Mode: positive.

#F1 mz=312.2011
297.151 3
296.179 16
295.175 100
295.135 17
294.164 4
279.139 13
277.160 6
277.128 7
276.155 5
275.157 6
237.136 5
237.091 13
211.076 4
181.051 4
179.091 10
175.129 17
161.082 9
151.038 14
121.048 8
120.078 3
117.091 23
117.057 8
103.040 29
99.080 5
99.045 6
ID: Best ion formula, uncertain: C13H30NO7+. This ion alone may not settle the call. tR 2.9 min.
Assigned peaks: 99.045 = C5H7O2+; 99.080 = C6H11O+; 103.040 = C4H7O3+; 117.091 = C6H13O2+; 179.091 = C7H15O5+; 295.175 = C13H27O7+ (NH3 lost)

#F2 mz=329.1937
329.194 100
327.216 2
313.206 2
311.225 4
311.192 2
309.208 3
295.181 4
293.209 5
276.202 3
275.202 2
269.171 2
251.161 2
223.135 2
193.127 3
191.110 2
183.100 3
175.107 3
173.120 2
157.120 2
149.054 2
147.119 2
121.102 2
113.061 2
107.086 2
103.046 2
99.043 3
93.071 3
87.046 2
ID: Best ion formula, uncertain: C17H29O6+. This spectrum alone may not be enough to confirm it. tR 4.8 min.

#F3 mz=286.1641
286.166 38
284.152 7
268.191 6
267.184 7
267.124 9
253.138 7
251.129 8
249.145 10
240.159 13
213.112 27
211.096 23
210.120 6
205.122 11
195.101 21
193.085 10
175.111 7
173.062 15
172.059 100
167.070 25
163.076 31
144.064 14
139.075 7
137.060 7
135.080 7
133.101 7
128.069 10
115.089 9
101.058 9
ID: Losses from the precursor: CH2O2 to 240.159, C3H9NO2 to 195.101. Low-mass fragments fit 133.101 C10H13+. tR 2.5 min.

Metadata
Study organism: Homo sapiens
Mass spectrometer: maXis
Preparation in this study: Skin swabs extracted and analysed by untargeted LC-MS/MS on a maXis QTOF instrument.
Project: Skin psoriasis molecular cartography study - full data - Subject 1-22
Tags: Skin, Psoriasis
Repository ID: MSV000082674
